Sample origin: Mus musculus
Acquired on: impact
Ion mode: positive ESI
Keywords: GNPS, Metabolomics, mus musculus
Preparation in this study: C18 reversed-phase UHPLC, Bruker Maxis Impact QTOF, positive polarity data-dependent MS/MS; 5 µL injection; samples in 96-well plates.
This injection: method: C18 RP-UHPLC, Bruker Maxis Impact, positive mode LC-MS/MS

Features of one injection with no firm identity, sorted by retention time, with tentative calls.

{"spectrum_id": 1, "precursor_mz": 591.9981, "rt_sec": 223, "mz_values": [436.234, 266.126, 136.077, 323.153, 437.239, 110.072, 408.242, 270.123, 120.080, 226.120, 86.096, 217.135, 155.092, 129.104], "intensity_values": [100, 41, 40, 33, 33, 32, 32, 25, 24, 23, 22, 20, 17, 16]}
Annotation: By mass alone: 86.096 C5H12N+. Formula: undetermined. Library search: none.

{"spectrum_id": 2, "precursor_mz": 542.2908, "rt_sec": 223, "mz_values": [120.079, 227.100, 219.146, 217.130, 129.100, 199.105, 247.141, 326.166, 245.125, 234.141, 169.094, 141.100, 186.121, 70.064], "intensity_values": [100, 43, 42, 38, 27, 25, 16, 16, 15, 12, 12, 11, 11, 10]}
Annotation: By mass alone: 70.064 C4H8N+. Formula: undetermined. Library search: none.

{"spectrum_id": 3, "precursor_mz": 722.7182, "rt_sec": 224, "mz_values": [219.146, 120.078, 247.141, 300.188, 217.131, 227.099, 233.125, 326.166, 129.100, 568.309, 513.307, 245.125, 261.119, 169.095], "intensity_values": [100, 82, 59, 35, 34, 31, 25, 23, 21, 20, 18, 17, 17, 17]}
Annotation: Formula: undetermined. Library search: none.

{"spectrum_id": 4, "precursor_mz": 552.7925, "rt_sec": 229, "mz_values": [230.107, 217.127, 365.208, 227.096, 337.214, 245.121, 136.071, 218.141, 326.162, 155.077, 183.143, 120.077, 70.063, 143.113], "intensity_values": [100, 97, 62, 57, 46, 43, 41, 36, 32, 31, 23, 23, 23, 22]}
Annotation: By mass alone: 70.063 C4H8N+. Formula: undetermined. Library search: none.

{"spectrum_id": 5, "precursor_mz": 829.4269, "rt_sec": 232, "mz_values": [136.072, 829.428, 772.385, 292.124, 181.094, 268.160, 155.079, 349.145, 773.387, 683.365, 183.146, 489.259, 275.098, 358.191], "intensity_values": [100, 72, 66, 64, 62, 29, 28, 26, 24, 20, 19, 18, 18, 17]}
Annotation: Mass differences fit C6H10O4 to 683.365. Formula: undetermined. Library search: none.

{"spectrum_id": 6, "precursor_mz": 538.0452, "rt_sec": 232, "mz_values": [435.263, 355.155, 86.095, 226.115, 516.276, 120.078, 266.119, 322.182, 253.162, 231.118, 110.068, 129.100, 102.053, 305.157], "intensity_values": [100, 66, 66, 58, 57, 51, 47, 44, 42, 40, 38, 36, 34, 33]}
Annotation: By mass alone: 102.053 C4H8NO2+, 86.095 C5H12N+. Formula: undetermined. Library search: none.

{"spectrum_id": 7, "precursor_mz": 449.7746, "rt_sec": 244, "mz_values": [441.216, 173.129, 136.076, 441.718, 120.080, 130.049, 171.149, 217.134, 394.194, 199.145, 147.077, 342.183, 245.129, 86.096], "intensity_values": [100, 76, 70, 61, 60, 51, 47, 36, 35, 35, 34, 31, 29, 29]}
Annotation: By mass alone: 171.149 C9H19N2O+, 86.096 C5H12N+. Formula: undetermined. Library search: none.

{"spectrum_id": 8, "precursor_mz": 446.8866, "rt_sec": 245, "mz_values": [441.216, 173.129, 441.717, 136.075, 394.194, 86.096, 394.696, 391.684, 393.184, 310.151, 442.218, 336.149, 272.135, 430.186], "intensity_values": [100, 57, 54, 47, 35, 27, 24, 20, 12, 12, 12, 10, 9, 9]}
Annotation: By mass alone: 86.096 C5H12N+. Formula: undetermined. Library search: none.

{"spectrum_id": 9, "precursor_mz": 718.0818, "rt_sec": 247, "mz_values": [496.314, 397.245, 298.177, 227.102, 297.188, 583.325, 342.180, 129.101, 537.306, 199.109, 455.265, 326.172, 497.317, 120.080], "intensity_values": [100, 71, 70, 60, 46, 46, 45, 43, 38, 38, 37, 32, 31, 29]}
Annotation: Formula: undetermined. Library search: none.

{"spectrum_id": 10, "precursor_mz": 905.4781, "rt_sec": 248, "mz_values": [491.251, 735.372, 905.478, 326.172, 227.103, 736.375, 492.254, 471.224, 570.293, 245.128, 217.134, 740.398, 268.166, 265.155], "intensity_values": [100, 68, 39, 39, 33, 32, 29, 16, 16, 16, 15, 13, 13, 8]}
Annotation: [M+H]+ of C46H64N8O11; a weak lead is CC(NC(=O)C(N)C(C)C)C(=O)N1CCCC1C(=O)NC(Cc1ccccc1)C(=O)N1CCCC1C(=O)NC(CCC(=O)O)C(=O)NC(C(=O)NC(Cc1ccccc1)C(=O)O)C(C)C or something close to it. Class: Carboxylic acids and derivatives. A better scan would help confirm this. Confidence 0.51.
Ranked candidates for C46H64N8O11 [M+H]+: CC(NC(=O)C(N)C(C)C)C(=O)N1CCCC1C(=O)NC(Cc1ccccc1)C(=O)N1CCCC1C(=O)NC(CCC(=O)O)C(=O)NC(C(=O)NC(Cc1ccccc1)C(=O)O)C(C)C 0.25 | CC(C)CC(NC(=O)CN)C(=O)N1CCCC1C(=O)NC(Cc1ccccc1)C(=O)N1CCCC1C(=O)NC(CCC(=O)O)C(=O)NC(C(=O)NC(Cc1ccccc1)C(=O)O)C(C)C (in silico) 0.03 | none of these 0.72
Fragment ions: 217.134: C13H17N2O+ | 905.478: C46H65N8O11+ (precursor)

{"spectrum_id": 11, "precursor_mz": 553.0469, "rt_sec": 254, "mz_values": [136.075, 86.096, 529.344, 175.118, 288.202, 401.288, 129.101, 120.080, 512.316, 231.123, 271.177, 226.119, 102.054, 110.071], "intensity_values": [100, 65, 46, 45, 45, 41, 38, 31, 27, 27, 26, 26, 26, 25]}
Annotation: By mass alone: 102.054 C4H8NO2+, 86.096 C5H12N+. Formula: undetermined. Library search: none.

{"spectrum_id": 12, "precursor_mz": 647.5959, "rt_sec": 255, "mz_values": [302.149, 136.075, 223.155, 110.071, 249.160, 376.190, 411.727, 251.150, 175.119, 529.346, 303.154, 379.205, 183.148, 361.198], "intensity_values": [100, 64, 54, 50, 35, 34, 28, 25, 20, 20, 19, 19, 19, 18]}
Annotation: Formula: undetermined. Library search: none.

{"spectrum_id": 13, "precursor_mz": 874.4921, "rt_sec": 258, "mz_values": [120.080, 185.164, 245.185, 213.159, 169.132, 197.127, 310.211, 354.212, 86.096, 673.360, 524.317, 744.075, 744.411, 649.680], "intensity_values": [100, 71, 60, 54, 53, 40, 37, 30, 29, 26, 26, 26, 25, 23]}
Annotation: By mass alone: 86.096 C5H12N+. Formula: undetermined. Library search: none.

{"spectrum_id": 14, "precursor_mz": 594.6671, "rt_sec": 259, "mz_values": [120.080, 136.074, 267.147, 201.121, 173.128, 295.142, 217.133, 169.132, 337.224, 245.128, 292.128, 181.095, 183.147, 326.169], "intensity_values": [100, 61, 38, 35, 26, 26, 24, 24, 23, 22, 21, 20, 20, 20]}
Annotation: Formula: undetermined. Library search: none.

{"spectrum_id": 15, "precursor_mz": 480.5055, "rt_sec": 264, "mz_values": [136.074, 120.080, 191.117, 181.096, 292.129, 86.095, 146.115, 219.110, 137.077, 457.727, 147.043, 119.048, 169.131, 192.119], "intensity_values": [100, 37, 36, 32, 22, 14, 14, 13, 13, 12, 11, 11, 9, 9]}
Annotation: By mass alone: 86.095 C5H12N+. Formula: undetermined. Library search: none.

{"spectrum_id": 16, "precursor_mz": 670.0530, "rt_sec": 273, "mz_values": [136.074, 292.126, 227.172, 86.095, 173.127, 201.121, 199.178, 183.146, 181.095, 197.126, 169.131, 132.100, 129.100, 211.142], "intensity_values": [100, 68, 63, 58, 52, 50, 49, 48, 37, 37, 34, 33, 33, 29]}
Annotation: By mass alone: 86.095 C5H12N+. Formula: undetermined. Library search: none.

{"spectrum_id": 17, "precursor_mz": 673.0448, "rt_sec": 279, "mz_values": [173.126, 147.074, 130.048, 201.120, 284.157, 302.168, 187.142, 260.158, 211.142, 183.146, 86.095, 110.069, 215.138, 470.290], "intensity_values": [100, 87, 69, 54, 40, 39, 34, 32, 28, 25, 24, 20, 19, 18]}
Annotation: By mass alone: 86.095 C5H12N+. Formula: undetermined. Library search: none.

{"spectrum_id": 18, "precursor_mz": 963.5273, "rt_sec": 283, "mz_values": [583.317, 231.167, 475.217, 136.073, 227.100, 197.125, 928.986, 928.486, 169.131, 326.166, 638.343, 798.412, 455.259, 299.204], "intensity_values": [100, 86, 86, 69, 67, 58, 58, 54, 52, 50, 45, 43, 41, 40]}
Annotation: Mass differences fit H2O + NH3 to 928.486. Formula: undetermined. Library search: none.

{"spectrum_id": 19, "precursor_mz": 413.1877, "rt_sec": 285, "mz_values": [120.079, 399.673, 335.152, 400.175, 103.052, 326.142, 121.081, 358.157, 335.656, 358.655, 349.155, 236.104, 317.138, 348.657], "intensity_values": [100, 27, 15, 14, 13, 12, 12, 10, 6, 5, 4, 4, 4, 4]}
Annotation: Ranked ion formulas (unconfirmed): C19H29N2O8+ (score 0.09, explains 69%). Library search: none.

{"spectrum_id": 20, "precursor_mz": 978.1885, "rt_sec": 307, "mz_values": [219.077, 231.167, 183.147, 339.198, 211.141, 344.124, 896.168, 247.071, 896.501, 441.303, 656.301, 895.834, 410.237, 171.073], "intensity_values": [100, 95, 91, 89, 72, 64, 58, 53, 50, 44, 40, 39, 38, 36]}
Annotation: Formula: undetermined. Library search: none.

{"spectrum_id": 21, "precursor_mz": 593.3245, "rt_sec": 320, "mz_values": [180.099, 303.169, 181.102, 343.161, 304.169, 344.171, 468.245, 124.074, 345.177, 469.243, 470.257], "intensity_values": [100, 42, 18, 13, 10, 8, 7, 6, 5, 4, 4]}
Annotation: [M+H]+ of C33H44N4O6; best candidate, uncertain: Urobilinogen, CCC1=C(C)C(Cc2[nH]c(Cc3[nH]c(CC4NC(=O)C(C)=C4CC)c(C)c3CCC(=O)O)c(CCC(=O)O)c2C)NC1=O. Class: Tetrapyrroles and derivatives. Confidence 0.65.
Ranked candidates for C33H44N4O6 [M+H]+: Urobilinogen, CCC1=C(C)C(Cc2[nH]c(Cc3[nH]c(CC4NC(=O)C(C)=C4CC)c(C)c3CCC(=O)O)c(CCC(=O)O)c2C)NC1=O 0.65 | CCC1=C(C)C(Cc2[nH]c(Cc3[nH]c(CC4NC(=O)C(CC)=C4C)c(C)c3CCC(=O)O)c(CCC(=O)O)c2C)NC1=O 0.06 | none of these 0.29
Fragment ions: 124.074: C7H10NO+ | 180.099: C10H14NO2+ | 304.169: C21H22NO+ | 344.171: C22H22N3O+

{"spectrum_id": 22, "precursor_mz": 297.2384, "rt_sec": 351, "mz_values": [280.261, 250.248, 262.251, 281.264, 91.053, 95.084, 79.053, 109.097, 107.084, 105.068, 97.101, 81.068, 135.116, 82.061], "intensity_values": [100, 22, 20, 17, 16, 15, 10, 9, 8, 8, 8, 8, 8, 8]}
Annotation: By mass alone: 135.116 C10H15+, 97.101 C7H13+. Formula: undetermined. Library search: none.
